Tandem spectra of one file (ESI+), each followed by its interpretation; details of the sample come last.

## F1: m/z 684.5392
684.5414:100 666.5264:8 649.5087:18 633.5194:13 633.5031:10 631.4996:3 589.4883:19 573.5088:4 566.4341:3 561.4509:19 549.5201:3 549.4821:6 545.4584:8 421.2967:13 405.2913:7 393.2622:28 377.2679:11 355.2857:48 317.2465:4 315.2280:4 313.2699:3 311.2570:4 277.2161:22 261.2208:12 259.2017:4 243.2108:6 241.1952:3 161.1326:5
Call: Precursor loses H2O to 666.5264. By mass alone: 161.1326 C12H17+. RT = 6.0 min

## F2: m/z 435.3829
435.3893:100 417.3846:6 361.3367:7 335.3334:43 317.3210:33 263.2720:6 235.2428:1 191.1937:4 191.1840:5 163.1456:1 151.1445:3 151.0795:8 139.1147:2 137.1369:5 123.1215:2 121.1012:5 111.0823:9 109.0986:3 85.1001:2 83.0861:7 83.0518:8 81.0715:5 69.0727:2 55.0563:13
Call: By mass alone: 121.1012 C9H13+, 83.0861 C6H11+. RT = 6.1 min

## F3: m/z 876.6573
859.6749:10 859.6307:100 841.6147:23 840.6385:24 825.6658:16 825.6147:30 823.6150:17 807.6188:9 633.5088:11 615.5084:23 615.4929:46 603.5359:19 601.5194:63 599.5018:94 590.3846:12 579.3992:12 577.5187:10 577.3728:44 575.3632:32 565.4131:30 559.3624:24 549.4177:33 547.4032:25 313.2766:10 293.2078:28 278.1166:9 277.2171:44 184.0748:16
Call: Precursor loses NH3 to 859.6307, 2 H2O to 840.6385. RT = 6.2 min

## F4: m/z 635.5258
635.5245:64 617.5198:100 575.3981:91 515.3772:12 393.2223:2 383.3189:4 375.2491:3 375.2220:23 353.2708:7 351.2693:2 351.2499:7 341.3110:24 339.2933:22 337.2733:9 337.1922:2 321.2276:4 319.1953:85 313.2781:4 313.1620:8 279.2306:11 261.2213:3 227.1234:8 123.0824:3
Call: The ion is C39H71O6+. RT = 6.3 min

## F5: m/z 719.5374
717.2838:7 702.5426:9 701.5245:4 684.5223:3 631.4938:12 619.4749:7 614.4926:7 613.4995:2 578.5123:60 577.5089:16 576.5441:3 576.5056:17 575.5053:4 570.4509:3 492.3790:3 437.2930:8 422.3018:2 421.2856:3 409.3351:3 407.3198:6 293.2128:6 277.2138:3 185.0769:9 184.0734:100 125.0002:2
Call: Ranked ion formulas (unconfirmed): C45H71N2O5+ 0.50. RT = 6.3 min

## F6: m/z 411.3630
411.3636:100[C29H47O+ precursor] 344.2109:1 313.2811:1 285.2466:1 239.1778:1 233.2247:1 217.0171:11 205.1950:1[C15H25+] 203.1467:1 187.1443:2 185.1320:1[C14H17+] 175.1130:1[C12H15O+] 161.1335:1[C12H17+] 161.0965:1[C11H13O+] 159.1201:1 149.1317:2[C11H17+] 147.0787:2 135.0846:1 131.0919:1 123.1167:2[C9H15+] 123.0794:1 121.1017:1[C9H13+] 121.0651:12[C8H9O+] 119.0844:1 109.0996:1 107.0485:1[C7H7O+] 95.0899:1 69.0749:1
Call: Tentative composition C29H47O+. Confidence 0.55. RT = 6.3 min.
Ranked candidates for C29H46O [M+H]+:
4-[4-[4-(4-pentylcyclohexyl)cyclohexyl]cyclohexyl]phenol, CCCCCC1CCC(C2CCC(C3CCC(c4ccc(O)cc4)CC3)CC2)CC1, p=10%
CCCCCCC1CCC(C2CCC3CC(c4ccc(OC)cc4)CCC3C2)CC1, p=7%
stigmast-1,4-dien-3-one, CCC(CCC(C)C1CCC2C3CCC4=CC(=O)C=CC4(C)C3CCC12C)C(C)C, p=6%
CCCCC1CCC(CCC2CCC3CC(c4ccc(OC)cc4)CCC3C2)CC1, p=3%
none of these, p=74%

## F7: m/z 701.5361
701.5379:100[C43H73O7+ precursor] 683.5248:20[C43H71O6+] 666.5242:1 613.4834:21[C39H65O5+] 601.4512:5[C37H61O6+] 587.4254:2 577.4159:1 557.4587:3[C36H61O4+] 545.4097:1 539.4616:2[C40H59+] 539.4435:1[C36H59O3+] 521.4280:2 513.3823:1[C29H53O7+] 489.3510:1 475.3851:2 421.2935:7[C25H41O5+] 409.3387:2 407.3169:11[C25H43O4+] 405.2993:1[C25H41O4+] 401.3441:1[C27H45O2+] 337.2664:1 333.2360:1 317.2464:1[C21H33O2+] 277.2155:4[C18H29O2+] 263.2377:1[C18H31O+] 259.2045:1 185.1323:1[C14H17+] 184.0750:1
Call: Tentative composition C43H73O7+. Confidence 0.55. RT = 6.3 min

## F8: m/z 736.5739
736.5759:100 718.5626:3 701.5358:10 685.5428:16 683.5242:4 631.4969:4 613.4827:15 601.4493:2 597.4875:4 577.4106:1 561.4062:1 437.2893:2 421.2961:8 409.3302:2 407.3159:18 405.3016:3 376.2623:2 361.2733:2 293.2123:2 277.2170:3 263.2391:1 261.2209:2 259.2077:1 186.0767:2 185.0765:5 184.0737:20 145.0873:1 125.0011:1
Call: Precursor loses H2O to 718.5626, H2O + NH3 to 701.5358. RT = 6.3 min

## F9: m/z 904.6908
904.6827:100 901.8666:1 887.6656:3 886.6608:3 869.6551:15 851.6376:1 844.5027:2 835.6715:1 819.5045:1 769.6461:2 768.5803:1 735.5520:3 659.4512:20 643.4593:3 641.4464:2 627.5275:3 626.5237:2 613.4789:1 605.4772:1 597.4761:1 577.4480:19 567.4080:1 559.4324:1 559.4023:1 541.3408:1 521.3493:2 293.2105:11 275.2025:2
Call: Precursor loses NH3 to 887.6656, H2O + NH3 to 869.6551. RT = 6.4 min

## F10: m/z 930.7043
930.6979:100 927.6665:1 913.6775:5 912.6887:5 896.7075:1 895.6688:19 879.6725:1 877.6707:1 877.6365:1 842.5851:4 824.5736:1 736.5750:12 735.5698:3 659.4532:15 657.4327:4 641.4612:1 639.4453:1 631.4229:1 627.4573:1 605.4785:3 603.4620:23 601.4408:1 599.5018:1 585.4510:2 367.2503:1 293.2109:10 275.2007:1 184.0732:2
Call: Precursor loses NH3 to 913.6775, H2O + NH3 to 895.6688. RT = 6.5 min

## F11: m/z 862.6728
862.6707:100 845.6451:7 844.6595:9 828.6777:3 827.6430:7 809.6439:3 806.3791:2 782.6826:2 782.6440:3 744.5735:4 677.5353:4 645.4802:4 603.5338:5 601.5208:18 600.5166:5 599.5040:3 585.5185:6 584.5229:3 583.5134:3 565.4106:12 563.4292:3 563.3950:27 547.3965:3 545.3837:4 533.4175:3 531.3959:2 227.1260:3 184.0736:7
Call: Precursor loses NH3 to 845.6451, H2O to 844.6595. RT = 6.5 min

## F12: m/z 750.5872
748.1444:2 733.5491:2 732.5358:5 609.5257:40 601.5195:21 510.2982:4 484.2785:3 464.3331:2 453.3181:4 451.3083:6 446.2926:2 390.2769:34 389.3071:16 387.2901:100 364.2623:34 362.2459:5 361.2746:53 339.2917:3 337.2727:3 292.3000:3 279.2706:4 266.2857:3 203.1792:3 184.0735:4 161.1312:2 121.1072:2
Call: Ranked ion formulas (unconfirmed): C44H80NO8+ 0.30. RT = 6.6 min

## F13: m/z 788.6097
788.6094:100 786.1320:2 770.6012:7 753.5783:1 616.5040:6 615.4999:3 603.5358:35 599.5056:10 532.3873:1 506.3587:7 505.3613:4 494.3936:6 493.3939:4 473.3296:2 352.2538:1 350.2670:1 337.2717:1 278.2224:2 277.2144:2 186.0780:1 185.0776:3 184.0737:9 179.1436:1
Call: Tentative composition C44H85NO8P+. The selected precursor is its M+2 isotope peak. Confidence 0.67. RT = 6.6 min

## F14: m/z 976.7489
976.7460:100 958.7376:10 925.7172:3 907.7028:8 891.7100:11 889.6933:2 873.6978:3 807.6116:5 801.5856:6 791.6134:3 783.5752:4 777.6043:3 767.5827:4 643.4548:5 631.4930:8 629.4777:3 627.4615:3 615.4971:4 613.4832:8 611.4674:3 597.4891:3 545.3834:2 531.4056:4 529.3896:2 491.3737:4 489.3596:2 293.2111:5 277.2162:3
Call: Precursor loses H2O to 958.7376. RT = 6.6 min

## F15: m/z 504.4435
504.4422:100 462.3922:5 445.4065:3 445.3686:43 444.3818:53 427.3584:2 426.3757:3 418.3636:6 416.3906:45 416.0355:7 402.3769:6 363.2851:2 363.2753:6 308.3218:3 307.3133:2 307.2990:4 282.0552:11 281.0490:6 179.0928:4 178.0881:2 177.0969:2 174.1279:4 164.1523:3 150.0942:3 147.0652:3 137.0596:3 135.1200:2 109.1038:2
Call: Precursor loses C3H9N to 445.3686. Ranked ion formulas (unconfirmed): C32H58NO3+ 0.89. The first would be C32H57NO3 as [M+H]+. Under C32H58NO3+: peaks explained: 462.3922 C29H52NO3+, 445.4065 C30H53O2+, 445.3686 C29H49O3+, 444.3818 C29H50NO2+, 427.3584 C29H47O2+, 426.3757 C29H48NO+, 416.3906 C28H50NO+, 307.2990 C21H39O+, 174.1279 C12H16N+, 137.0596 C8H9O2+. RT = 6.6 min

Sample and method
Organism listed for the study: Homo sapiens/Rattus norvegicus
Study design: Plasma from obese breast cancer survivors in a clinical weight loss study (low carbohydrate or low fat diet) was profiled by LC-MS, alongside rat plasma and mammary fat pad tissue from a parallel weight loss model.
Run details: method: QTOF positive mode
Project: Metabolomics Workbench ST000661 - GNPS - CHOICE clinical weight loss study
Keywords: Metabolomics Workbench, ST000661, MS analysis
